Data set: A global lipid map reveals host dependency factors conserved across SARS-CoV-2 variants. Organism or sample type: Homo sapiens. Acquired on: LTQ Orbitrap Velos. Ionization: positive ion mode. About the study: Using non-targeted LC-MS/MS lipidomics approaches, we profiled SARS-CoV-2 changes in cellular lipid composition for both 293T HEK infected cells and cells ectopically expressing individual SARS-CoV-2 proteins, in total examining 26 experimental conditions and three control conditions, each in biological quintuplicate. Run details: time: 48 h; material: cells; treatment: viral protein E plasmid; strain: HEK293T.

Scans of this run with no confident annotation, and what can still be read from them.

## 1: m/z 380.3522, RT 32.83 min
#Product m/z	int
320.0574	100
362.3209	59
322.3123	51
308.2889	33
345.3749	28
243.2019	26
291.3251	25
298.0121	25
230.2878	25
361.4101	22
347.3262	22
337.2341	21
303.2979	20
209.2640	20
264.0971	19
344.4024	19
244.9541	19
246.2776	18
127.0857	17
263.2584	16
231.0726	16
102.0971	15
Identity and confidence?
Tentative composition C22H47NNaO2+. Another ion of the same compound would help confirm this.

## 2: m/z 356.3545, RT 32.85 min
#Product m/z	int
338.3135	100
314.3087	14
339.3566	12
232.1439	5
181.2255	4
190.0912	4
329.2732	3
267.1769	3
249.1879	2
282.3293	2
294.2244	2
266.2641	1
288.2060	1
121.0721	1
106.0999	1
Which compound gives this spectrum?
Composition C22H46NO2+; not identified further. Some main peaks are unassigned, so the spectrum may be mixed.

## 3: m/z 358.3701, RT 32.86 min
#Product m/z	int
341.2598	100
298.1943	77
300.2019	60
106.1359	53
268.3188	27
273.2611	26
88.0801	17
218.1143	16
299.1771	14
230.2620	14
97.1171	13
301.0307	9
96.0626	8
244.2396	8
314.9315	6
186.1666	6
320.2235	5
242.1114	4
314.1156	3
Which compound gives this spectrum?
Tentative composition C22H48NO2+. Some main peaks are unassigned, so the spectrum may be mixed.

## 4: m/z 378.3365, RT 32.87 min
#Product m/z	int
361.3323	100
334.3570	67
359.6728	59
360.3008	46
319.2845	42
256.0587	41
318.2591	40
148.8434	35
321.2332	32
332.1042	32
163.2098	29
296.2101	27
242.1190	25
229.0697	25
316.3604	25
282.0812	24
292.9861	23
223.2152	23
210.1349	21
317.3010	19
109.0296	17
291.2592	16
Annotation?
Tentative composition C22H45NNaO2+. Another ion of the same compound would help confirm this. Some main peaks are unassigned, so the spectrum may be mixed.

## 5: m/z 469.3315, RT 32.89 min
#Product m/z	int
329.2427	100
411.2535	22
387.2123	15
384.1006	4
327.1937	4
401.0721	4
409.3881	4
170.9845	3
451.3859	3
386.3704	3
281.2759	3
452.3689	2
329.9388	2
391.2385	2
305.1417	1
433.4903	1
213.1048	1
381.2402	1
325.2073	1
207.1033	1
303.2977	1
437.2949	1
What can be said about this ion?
Tentative composition C28H46NaO4+. This scan alone may not settle the call.

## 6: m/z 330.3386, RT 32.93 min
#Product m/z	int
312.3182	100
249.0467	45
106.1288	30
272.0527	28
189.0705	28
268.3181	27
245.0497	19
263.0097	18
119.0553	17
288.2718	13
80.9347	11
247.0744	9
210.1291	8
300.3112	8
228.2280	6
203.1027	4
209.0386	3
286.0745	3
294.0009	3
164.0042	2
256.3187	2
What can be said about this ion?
Composition C20H44NO2+; not identified further. Some main peaks are unassigned, so the spectrum may be mixed.

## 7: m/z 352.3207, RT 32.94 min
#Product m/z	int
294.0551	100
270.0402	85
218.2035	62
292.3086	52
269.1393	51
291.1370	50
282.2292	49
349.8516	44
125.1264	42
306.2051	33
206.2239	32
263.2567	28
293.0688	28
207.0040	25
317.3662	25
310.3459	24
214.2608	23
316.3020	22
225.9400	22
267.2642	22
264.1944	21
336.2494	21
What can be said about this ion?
Tentative composition C20H43NNaO2+. Another ion of the same compound would help confirm this. Some main peaks are unassigned, so the spectrum may be mixed.

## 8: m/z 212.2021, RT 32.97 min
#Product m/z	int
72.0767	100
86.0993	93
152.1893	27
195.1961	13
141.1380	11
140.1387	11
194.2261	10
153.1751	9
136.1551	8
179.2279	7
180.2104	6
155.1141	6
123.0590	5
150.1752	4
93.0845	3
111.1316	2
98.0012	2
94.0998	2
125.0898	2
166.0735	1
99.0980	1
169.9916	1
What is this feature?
Tentative composition C13H26NO+. Some main peaks are unassigned, so the spectrum may be mixed.
